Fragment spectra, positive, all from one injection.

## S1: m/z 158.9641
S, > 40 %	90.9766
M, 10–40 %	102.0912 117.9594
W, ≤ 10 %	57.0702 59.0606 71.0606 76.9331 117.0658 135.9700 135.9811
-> Reads as inorganic or metal-containing ion. A better scan would help confirm this. Eluted at 11.1 min.

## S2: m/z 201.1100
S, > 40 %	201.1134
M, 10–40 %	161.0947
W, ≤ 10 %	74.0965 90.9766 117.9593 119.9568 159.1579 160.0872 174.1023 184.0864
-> Formula: undetermined. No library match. Eluted at 11.1 min.

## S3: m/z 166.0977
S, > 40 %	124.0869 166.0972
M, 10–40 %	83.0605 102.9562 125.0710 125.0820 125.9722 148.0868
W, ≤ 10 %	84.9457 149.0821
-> Likely formula C8H11N3O ([M+H]+, ion C8H12N3O+). Eluted at 11.1 min.
Structure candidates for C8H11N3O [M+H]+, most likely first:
  N-(2,5-dimethylpyrimidin-4-yl)acetamide, CC(=O)Nc1nc(C)ncc1C (in silico): 0.09
  CC(=O)Nc1cnc(C)nc1C (in silico): 0.04
  CC(=O)Nc1nc(C)cnc1C (in silico): 0.04
  none of these: 0.83
Assigned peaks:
  83.0605 = C4H7N2+ (loss of C4H5NO)
  124.0869 = C6H10N3+ (loss of C2H2O)
  125.0710 = C6H9N2O+ (loss of C2H3N)
  148.0868 = C8H10N3+ (loss of H2O)
  166.0972 = C8H12N3O+ (precursor)

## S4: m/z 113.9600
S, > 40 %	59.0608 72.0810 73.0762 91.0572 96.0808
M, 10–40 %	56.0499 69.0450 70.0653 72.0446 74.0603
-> Formula: undetermined. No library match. Eluted at 11.1 min.

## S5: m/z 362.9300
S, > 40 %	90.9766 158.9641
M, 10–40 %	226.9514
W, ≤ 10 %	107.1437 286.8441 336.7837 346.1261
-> Reads as salt cluster ion (C2H9O10SNa6+). Eluted at 11.1 min.

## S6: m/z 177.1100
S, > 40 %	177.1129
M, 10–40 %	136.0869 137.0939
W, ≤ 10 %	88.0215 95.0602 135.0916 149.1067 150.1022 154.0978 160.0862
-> Formula: undetermined. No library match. Eluted at 11.0 min.

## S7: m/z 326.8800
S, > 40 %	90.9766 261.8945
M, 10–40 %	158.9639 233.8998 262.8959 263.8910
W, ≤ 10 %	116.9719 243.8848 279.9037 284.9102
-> Reads as inorganic or metal-containing ion. Eluted at 11.1 min.

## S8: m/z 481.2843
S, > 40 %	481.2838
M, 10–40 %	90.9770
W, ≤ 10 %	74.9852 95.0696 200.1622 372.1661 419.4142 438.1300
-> Tentative composition C28H43NaO3P+. Another ion of the same compound would help confirm this. Eluted at 11.1 min.

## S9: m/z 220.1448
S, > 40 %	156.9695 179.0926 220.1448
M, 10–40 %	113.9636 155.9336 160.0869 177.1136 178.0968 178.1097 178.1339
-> Tentative composition C12H18N3O+. The call may need more than this one scan. Eluted at 11.0 min.

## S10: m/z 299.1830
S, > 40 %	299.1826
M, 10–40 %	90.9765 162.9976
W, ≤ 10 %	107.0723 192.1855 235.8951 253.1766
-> Tentative composition C14H28NaO5+. Another ion of the same compound would help confirm this. Eluted at 11.1 min.

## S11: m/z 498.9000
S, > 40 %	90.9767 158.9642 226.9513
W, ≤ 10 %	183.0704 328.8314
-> Reads as salt cluster ion (C7H3O10F6Na6+). Eluted at 11.1 min.

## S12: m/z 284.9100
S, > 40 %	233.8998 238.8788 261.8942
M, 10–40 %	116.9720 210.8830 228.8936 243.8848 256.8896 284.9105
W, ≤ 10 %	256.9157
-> Reads as inorganic or metal-containing ion. Eluted at 11.1 min.

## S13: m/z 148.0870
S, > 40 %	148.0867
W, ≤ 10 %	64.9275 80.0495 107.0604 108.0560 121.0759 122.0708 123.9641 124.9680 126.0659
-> Tentative composition C8H10N3+. Eluted at 11.1 min.

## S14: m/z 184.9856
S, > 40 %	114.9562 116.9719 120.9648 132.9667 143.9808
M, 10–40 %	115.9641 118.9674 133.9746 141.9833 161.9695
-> Reads as inorganic or metal-containing ion. Eluted at 11.0 min.

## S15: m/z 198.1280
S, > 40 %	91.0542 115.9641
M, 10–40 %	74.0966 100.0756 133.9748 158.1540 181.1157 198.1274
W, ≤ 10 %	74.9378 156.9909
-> The ion is C14H16N+. Much of the strong signal is not assigned to this ion. Eluted at 11.0 min.

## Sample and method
Instrument: Q Exactive
Run type: blank
Method: C18 RP-UHPLC positive, Q Exactive
Title: cheese cultures - Jan 2018
Tags: cheese, bacteria, fungi, untargeted
